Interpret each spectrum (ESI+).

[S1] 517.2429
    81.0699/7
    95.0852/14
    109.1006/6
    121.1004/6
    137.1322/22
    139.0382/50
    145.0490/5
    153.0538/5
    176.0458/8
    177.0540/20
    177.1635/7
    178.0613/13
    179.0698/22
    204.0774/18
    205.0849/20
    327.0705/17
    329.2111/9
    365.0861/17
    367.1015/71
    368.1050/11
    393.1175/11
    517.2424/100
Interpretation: By mass alone: 95.0852 C7H11+, 81.0699 C6H9+. Candidate ion formulas, none certain: C28H37O9+, score 0.33. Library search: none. Observed at 691 s.

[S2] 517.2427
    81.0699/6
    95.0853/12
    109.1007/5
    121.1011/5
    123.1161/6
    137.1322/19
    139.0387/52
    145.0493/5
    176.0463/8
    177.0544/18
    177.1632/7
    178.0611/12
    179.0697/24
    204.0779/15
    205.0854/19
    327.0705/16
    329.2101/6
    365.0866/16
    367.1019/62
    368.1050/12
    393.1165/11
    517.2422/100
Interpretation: By mass alone: 121.1011 C9H13+, 109.1007 C8H13+, 95.0853 C7H11+, 81.0699 C6H9+. Candidate ion formulas, none certain: C28H37O9+, score 0.32. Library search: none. Observed at 693 s.

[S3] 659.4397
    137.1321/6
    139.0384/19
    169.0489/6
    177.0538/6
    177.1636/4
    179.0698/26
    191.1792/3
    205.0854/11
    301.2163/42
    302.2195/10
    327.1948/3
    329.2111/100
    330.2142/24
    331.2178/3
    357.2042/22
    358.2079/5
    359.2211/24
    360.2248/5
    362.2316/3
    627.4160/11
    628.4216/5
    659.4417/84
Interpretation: Neutral losses: CH4O to 627.4160. No confident formula. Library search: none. Observed at 695 s.

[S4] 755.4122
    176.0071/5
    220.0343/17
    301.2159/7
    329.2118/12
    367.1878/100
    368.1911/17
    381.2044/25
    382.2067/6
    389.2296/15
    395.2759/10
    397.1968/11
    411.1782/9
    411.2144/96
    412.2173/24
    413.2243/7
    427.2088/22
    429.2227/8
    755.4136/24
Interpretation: Candidate ion formulas, none certain: C39H64O12P+, score 0.12. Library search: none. Observed at 699 s.

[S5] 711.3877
    139.0387/6 "C7H7O3+"
    176.0080/5
    177.0154/5 "C7H6NaO4+"
    179.0700/7 "C10H11O3+"
    190.0232/10
    191.0305/4
    205.0849/3
    301.2164/4
    329.2117/24 "C21H29O3+"
    330.2148/6
    351.1933/6
    359.2225/6 "C22H31O4+"
    367.1882/89
    368.1914/19
    381.2034/100
    382.2069/22
    383.2105/3
    384.2303/8
    385.1308/4 "C21H21O7+"
    411.2141/16
    412.2169/4
    711.3854/13 "C42H56NaO8+ (precursor)"
Interpretation: The ion is C42H56NaO8+. This scan alone may not settle the call. Estimated probability 0.94. Observed at 701 s.

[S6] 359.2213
    68.9971/4 "C3HO2+"
    81.0698/6 "C6H9+"
    95.0854/9 "C7H11+"
    105.0695/5 "C8H9+"
    107.0854/8 "C8H11+"
    109.1010/4 "C8H13+"
    111.0439/4 "C6H7O2+"
    119.0852/6 "C9H11+"
    121.1009/4 "C9H13+"
    123.1165/5 "C9H15+"
    129.0694/3 "C10H9+"
    137.1322/13
    147.0801/4 "C10H11O+"
    163.0750/4 "C10H11O2+"
    163.1478/3 "C12H19+"
    169.0491/20 "C8H9O4+"
    175.0748/6 "C11H11O2+"
    207.0650/5 "C11H11O4+"
    209.0804/12 "C11H13O4+"
    235.0958/5 "C13H15O4+"
    299.2003/9 "C20H27O2+ (C2H4O2 lost)"
    359.2213/100 "C22H31O4+ (precursor)"
Interpretation: Ion C22H31O4+, likely [M+H]+ of C22H30O4; structure open. Estimated probability 0.86. Observed at 705 s.

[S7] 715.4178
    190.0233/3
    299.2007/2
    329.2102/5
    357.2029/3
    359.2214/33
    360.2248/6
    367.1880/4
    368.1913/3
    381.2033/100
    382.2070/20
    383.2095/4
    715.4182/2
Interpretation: Best ion formula, uncertain: C42H60NaO8+. Likely class: Prenol lipids. Estimated probability 0.67. Observed at 705 s.

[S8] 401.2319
    95.0851/12 "C7H11+"
    109.1008/6 "C8H13+"
    119.0851/10 "C9H11+"
    121.1011/5 "C9H13+"
    137.1319/16
    151.0387/9 "C8H7O3+"
    169.0487/10 "C8H9O4+"
    175.0752/7 "C11H11O2+"
    177.1635/5
    179.0340/10 "C9H7O4+"
    189.0542/5 "C11H9O3+"
    189.1631/6 "C14H21+"
    191.0697/7 "C11H11O3+"
    191.1791/8 "C14H23+"
    210.0389/5
    211.0597/19 "C10H11O5+"
    249.0754/8 "C13H13O5+"
    251.0907/15 "C13H15O5+"
    299.2002/5 "C20H27O2+"
    359.2219/100 "C22H31O4+ (C2H2O lost)"
    360.2247/10
    401.2317/39 "C24H33O5+ (precursor)"
Interpretation: Ion C24H33O5+, likely [M+H]+ of C24H32O5; structure open. Estimated probability 0.89. Observed at 706 s.

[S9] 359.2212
    68.9971/4 "C3HO2+"
    81.0698/5 "C6H9+"
    95.0854/9 "C7H11+"
    105.0697/5 "C8H9+"
    107.0853/8 "C8H11+"
    109.1008/4 "C8H13+"
    111.0439/3 "C6H7O2+"
    119.0854/5 "C9H11+"
    121.1010/4 "C9H13+"
    123.1166/4 "C9H15+"
    129.0696/3 "C10H9+"
    137.1322/12
    147.0801/4 "C10H11O+"
    163.0752/4 "C10H11O2+"
    163.1481/3 "C12H19+"
    169.0494/13 "C8H9O4+"
    175.0751/7 "C11H11O2+"
    207.0651/3 "C11H11O4+"
    209.0805/8 "C11H13O4+"
    235.0963/4 "C13H15O4+"
    299.2004/10 "C20H27O2+ (C2H4O2 lost)"
    359.2214/100 "C22H31O4+ (precursor)"
Interpretation: Ion C22H31O4+, likely [M+H]+ of C22H30O4; structure open. Estimated probability 0.86. Observed at 707 s.

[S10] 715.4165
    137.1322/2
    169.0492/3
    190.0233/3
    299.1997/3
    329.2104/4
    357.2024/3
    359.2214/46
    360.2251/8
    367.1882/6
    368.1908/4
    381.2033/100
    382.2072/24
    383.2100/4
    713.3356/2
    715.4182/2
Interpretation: Best ion formula, uncertain: C42H60NaO8+. Likely class: Prenol lipids. Estimated probability 0.67. Observed at 709 s.

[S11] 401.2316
    95.0851/11 "C7H11+"
    109.1009/8 "C8H13+"
    119.0847/6 "C9H11+"
    123.1160/6 "C9H15+"
    137.1323/14
    139.0387/5 "C7H7O3+"
    151.0388/8 "C8H7O3+"
    169.0497/11 "C8H9O4+"
    175.0748/6 "C11H11O2+"
    177.1641/6
    179.0338/7 "C9H7O4+"
    191.0700/6 "C11H11O3+"
    191.1790/9 "C14H23+"
    211.0600/15 "C10H11O5+"
    249.0755/5 "C13H13O5+"
    251.0907/15 "C13H15O5+"
    299.2006/5 "C20H27O2+"
    327.1945/6 "C21H27O3+ (C3H6O2 lost)"
    359.2213/100 "C22H31O4+ (C2H2O lost)"
    360.2256/13
    399.2664/5
    401.2315/34 "C24H33O5+ (precursor)"
Interpretation: Ion C24H33O5+, likely [M+H]+ of C24H32O5; structure open. Estimated probability 0.89. Observed at 709 s.

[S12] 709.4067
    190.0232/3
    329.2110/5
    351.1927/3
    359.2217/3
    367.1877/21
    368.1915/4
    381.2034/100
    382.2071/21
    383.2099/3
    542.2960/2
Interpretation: Candidate ion formulas, none certain: C38H62O10P+, score 0.08. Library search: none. Observed at 710 s.

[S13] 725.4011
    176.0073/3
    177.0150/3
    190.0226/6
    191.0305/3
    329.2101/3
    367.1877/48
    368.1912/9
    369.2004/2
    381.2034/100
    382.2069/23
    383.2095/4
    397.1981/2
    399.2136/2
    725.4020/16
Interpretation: Best ion formula, uncertain: C43H58NaO8+. Another ion of the same compound would help confirm this. Estimated probability 0.82. Observed at 710 s.

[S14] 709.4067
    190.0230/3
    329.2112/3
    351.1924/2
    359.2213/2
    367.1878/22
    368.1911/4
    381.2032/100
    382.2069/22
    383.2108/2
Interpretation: Candidate ion formulas, none certain: C38H62O10P+, score 0.11. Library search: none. Observed at 711 s.

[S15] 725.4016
    176.0075/3
    177.0155/2
    190.0234/7
    191.0302/4 "C8H8NaO4+"
    329.2110/3
    367.1882/45
    368.1910/10
    369.1992/2
    381.2034/100
    382.2069/24
    383.2108/3
    397.1980/3
    399.2144/2
    725.4028/14 "C43H58NaO8+ (precursor)"
Interpretation: Best ion formula, uncertain: C43H58NaO8+. Another ion of the same compound would help confirm this. Estimated probability 0.81. Observed at 712 s.

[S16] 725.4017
    176.0071/3
    177.0150/3
    190.0228/8
    191.0306/5 "C8H8NaO4+"
    329.2106/3
    367.1870/50
    368.1913/10
    369.1992/2
    381.2029/100
    382.2065/23
    383.2099/3
    395.2178/2
    397.1970/4
    399.2129/3
    722.3284/2
    725.4012/18 "C43H58NaO8+ (precursor)"
Interpretation: Best ion formula, uncertain: C43H58NaO8+. Another ion of the same compound would help confirm this. Estimated probability 0.85. Observed at 714 s.

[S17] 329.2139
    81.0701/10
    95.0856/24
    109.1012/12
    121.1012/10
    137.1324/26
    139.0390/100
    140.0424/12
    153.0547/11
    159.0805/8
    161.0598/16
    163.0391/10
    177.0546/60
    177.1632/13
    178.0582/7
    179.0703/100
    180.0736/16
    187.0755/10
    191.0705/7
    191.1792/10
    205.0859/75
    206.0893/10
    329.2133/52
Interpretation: By mass alone: 121.1012 C9H13+, 109.1012 C8H13+, 95.0856 C7H11+, 81.0701 C6H9+. No confident formula. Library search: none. Observed at 720 s.

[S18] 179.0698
    77.0384/6 "C6H5+"
    79.0543/6 "C6H7+"
    91.0540/3 "C7H7+ (C3H4O3 lost)"
    103.0543/17 "C8H7+ (C2H4O3 lost)"
    104.0574/2
    105.0335/2
    105.0699/19 "C8H9+ (C2H2O3 lost)"
    115.0545/10 "C9H7+ (CH2O2 + H2O lost)"
    121.0648/2
    123.0441/26 "C7H7O2+ (C3H4O lost)"
    131.0491/6 "C9H7O+ (CH4O2 lost)"
    133.0648/20 "C9H9O+ (CH2O2 lost)"
    134.0683/2
    139.0392/4 "C7H7O3+ (C3H4 lost)"
    143.0488/5 "C10H7O+ (2 H2O lost)"
    150.0314/2
    151.0755/8 "C9H11O2+ (CO lost)"
    161.0597/32 "C10H9O2+ (H2O lost)"
    162.0635/3
    177.0546/80
    177.1634/3
    179.0701/100 "C10H11O3+ (precursor)"
Interpretation: The ion is C10H11O3+. Estimated probability 1.00. Observed at 720 s.

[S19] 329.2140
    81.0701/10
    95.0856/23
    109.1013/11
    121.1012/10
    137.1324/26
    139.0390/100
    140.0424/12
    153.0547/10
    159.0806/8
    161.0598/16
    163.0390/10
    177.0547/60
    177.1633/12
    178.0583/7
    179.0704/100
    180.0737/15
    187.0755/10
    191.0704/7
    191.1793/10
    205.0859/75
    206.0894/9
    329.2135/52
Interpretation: By mass alone: 121.1012 C9H13+, 109.1013 C8H13+, 95.0856 C7H11+, 81.0701 C6H9+. No confident formula. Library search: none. Observed at 722 s.

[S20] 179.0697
    77.0387/6 "C6H5+"
    79.0540/6 "C6H7+"
    81.0700/2
    91.0540/3
    103.0543/19 "C8H7+ (C2H4O3 lost)"
    104.0586/2
    105.0700/19 "C8H9+ (C2H2O3 lost)"
    115.0543/10 "C9H7+ (CH2O2 + H2O lost)"
    121.0650/2
    123.0442/28 "C7H7O2+ (C3H4O lost)"
    131.0489/5 "C9H7O+ (CH4O2 lost)"
    133.0649/20 "C9H9O+ (CH2O2 lost)"
    134.0685/2
    139.0387/4 "C7H7O3+ (C3H4 lost)"
    143.0490/6 "C10H7O+ (2 H2O lost)"
    150.0318/2
    151.0756/7 "C9H11O2+ (CO lost)"
    161.0597/30 "C10H9O2+ (H2O lost)"
    162.0634/3
    177.0547/81
    177.1641/3
    179.0702/100 "C10H11O3+ (precursor)"
Interpretation: The ion is C10H11O3+. Estimated probability 1.00. Observed at 724 s.

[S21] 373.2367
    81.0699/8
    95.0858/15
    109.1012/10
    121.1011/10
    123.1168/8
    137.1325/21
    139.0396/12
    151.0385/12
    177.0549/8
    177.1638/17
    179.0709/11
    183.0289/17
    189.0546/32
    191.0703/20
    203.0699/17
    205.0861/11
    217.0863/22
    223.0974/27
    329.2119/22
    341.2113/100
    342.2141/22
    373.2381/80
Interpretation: Neutral losses: CH4O to 341.2113. Candidate ion formulas, none certain: C23H33O4+, score 0.76. Assuming C23H33O4+: peaks explained: 341.2113 C22H29O3+, 329.2119 C21H29O3+, 223.0974 C12H15O4+, 217.0863 C13H13O3+, 205.0861 C12H13O3+, 203.0699 C12H11O3+, 191.0703 C11H11O3+, 189.0546 C11H9O3+, 179.0709 C10H11O3+, 177.0549 C10H9O3+, 151.0385 C8H7O3+, 139.0396 C7H7O3+, 123.1168 C9H15+, 121.1011 C9H13+, 109.1012 C8H13+, 95.0858 C7H11+, 81.0699 C6H9+. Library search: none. Observed at 725 s.

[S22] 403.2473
    95.0859/12 "C7H11+"
    107.0856/8 "C8H11+"
    109.1018/8 "C8H13+"
    111.0438/8 "C6H7O2+"
    119.0855/10 "C9H11+"
    121.1014/7 "C9H13+"
    137.1325/15
    139.0387/8 "C7H7O3+"
    151.0387/9 "C8H7O3+"
    169.0494/16 "C8H9O4+"
    181.0499/7 "C9H9O4+"
    189.1643/12 "C14H21+"
    191.1802/12 "C14H23+"
    203.0703/7 "C12H11O3+"
    211.0605/16 "C10H11O5+"
    215.0708/8 "C13H11O3+"
    327.1960/7 "C21H27O3+ (C3H8O2 lost)"
    339.1963/19 "C22H27O3+ (C2H8O2 lost)"
    359.2223/100 "C22H31O4+ (C2H4O lost)"
    360.2257/22
    371.2230/13 "C23H31O4+ (CH4O lost)"
    403.2493/38 "C24H35O5+ (precursor)"
Interpretation: Ion C24H35O5+, likely [M+H]+ of C24H34O5; structure open. Estimated probability 0.83. Observed at 727 s.

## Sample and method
Sample origin: Ircinia (sponge)
Method: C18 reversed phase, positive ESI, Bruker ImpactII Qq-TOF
Extract: dichloromethane-methanol (1:1)
Material: frozen sponge tissue
Setting: Solomon Islands
Data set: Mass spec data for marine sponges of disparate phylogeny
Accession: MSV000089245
